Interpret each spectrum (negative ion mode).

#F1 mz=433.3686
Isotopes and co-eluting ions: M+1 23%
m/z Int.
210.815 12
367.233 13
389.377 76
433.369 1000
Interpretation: The ion is C28H49O3-. A better scan would help confirm this. RT 18.3 min. Energy setting: 21.5.

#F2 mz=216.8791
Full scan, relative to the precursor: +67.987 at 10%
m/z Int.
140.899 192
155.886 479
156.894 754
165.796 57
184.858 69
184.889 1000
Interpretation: Reads as inorganic or metal-containing ion. RT 18.3 min. Energy setting: 21.5.

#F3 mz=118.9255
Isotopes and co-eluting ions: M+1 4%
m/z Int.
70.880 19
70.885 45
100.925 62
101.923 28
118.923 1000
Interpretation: Reads as inorganic or metal-containing ion. RT 18.3 min. Energy setting: 21.5.

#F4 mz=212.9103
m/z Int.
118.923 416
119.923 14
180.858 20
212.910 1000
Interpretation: Reads as inorganic or metal-containing ion. RT 18.4 min. Energy setting: 21.5.

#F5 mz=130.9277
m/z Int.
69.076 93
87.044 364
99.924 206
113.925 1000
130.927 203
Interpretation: Reads as inorganic or metal-containing ion. The spectrum may be mixed. RT 18.4 min. Energy setting: 21.5.

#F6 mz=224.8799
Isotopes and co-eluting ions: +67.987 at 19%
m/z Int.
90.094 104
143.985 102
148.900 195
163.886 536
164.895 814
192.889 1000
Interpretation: Reads as inorganic or metal-containing ion. RT 18.4 min. Energy setting: 21.5.

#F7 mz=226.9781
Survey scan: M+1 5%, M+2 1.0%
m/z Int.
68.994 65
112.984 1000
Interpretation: Reads as inorganic or metal-containing ion. A better scan would help confirm this. RT 18.4 min. Energy setting: 21.5.

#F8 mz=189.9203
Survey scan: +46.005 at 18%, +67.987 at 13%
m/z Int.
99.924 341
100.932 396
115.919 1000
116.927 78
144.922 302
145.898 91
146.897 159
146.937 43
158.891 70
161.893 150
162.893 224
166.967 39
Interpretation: Reads as inorganic or metal-containing ion. RT 18.4 min. Energy setting: 21.5.

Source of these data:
Organism or sample type: Solanum lycopersicum
Acquired on: Thermo Q Exactive Plus Orbitrap
Strain: Moneymaker
Method: C30 reversed phase, negative mode
Treatment: hypoxia (48 h waterlogging)
Extract: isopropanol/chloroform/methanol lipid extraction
Material: roots
Sample: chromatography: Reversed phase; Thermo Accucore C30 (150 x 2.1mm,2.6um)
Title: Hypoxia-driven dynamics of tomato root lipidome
